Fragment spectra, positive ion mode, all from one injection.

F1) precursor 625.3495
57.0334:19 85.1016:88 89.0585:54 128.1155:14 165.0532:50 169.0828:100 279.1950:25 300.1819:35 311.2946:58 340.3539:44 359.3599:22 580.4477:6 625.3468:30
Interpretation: Fragments with one fitting formula: 85.1016 C6H13+, 57.0334 C3H5O+. tR 8.3 min.

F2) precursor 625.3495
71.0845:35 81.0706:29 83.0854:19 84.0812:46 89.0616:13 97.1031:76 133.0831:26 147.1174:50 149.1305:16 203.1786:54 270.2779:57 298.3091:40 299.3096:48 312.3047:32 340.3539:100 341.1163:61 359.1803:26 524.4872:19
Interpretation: Fragments with one fitting formula: 147.1174 C11H15+, 84.0812 C5H10N+, 83.0854 C6H11+, 81.0706 C6H9+, 71.0845 C5H11+. Commonly read as 84.0812 (lysine or pipecolate immonium), though other structures fit. tR 8.3 min.

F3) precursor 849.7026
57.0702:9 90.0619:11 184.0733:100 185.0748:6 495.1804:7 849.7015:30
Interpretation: Best ion formula, uncertain: C47H98N2O8P+. (p = 0.86). tR 8.3 min.
Peak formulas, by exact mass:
- 57.0702 C4H9+
- 184.0733 C5H15NO4P+
- 849.7015 C47H98N2O8P+ precursor

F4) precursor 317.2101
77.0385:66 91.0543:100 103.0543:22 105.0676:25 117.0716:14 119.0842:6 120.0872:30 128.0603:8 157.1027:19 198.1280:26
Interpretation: Best ion formula, uncertain: C20H29O3+. (p = 0.77). tR 8.3 min.
Peak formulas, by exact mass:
- 77.0385 C6H5+
- 91.0543 C7H7+
- 103.0543 C8H7+

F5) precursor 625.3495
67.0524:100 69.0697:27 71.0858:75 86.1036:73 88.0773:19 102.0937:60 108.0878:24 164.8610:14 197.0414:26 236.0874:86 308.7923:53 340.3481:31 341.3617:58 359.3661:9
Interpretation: Fragments with one fitting formula: 71.0858 C5H11+, 69.0697 C5H9+. tR 8.3 min.

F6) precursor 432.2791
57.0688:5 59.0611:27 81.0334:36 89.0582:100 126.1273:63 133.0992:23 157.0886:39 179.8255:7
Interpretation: Best ion formula, uncertain: C18H42NO10+. This scan alone may not settle the call. tR 8.3 min.

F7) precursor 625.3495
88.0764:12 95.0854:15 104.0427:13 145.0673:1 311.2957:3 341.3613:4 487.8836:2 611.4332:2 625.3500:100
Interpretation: Fragments with one fitting formula: 95.0854 C7H11+, 88.0764 C4H10NO+. tR 8.3 min.

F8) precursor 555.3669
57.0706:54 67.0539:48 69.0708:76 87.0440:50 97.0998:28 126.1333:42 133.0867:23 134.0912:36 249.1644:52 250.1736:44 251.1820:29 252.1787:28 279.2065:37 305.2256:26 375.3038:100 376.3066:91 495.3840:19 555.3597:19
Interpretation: Best ion formula, uncertain: C34H51O6+. tR 8.3 min.

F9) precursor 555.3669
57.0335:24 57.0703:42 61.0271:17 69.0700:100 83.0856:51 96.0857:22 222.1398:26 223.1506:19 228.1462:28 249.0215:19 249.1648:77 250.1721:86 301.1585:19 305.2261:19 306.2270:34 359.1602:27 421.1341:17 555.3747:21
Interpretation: Best ion formula, uncertain: C34H51O6+. (p = 0.54). tR 8.3 min.
Peak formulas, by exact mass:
- 57.0335 C3H5O+
- 57.0703 C4H9+
- 69.0700 C5H9+
- 83.0856 C6H11+
- 222.1398 C17H18+•
- 249.1648 C19H21+
- 250.1721 C19H22+•
- 301.1585 C22H21O+
- 305.2261 C23H29+

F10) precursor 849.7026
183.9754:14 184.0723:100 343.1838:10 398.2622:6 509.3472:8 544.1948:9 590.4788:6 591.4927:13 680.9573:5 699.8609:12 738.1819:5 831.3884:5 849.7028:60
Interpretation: Probably PC 39:0, C47H94NO8P, as [M+NH4]+. (p = 0.74). tR 8.3 min.
Peak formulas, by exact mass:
- 184.0723 C5H15NO4P+
- 849.7028 C47H98N2O8P+ precursor

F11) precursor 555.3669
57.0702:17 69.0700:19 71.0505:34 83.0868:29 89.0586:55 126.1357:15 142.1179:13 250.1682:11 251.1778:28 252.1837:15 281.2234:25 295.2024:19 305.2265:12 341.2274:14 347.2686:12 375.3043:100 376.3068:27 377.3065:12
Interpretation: Best ion formula, uncertain: C34H51O6+. tR 8.4 min.

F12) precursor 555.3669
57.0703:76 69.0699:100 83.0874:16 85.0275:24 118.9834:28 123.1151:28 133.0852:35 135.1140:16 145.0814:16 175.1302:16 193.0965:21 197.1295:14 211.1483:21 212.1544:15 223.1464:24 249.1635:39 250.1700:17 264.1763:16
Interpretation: Best ion formula, uncertain: C34H51O6+. (p = 0.58). tR 8.4 min.
Peak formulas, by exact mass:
- 57.0703 C4H9+
- 69.0699 C5H9+
- 85.0275 C4H5O2+
- 211.1483 C16H19+
- 212.1544 C16H20+•
- 249.1635 C19H21+
- 250.1700 C19H22+•

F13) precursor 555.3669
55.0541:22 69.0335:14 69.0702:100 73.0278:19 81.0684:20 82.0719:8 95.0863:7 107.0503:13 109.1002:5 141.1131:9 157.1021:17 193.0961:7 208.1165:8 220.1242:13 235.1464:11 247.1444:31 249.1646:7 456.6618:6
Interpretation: Best ion formula, uncertain: C34H51O6+. This scan alone may not settle the call. (p = 0.78). tR 8.4 min.
Peak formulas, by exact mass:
- 55.0541 C4H7+
- 69.0335 C4H5O+
- 69.0702 C5H9+
- 73.0278 C3H5O2+
- 95.0863 C7H11+
- 109.1002 C8H13+
- 220.1242 C17H16+•
- 235.1464 C18H19+
- 249.1646 C19H21+

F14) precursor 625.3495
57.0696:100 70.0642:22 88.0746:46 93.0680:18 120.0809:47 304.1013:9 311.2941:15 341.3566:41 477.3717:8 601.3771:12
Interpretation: Fragments with one fitting formula: 120.0809 C8H10N+, 88.0746 C4H10NO+, 70.0642 C4H8N+, 57.0696 C4H9+. Commonly read as 120.0809 (phenylalanine immonium), 70.0642 (proline immonium), though other structures fit. tR 8.4 min.

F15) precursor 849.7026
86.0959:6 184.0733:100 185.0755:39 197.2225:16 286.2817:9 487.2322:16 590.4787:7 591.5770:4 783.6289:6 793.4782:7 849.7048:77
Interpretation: Best ion formula, uncertain: C47H98N2O8P+. This scan alone may not settle the call. (p = 0.84). tR 8.4 min.
Peak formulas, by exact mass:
- 86.0959 C5H12N+
- 184.0733 C5H15NO4P+
- 849.7048 C47H98N2O8P+ precursor

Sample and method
Organism: Tolypocladium inflatum
Mass spectrometer: 6545 Q-TOF LC/MS
Preparation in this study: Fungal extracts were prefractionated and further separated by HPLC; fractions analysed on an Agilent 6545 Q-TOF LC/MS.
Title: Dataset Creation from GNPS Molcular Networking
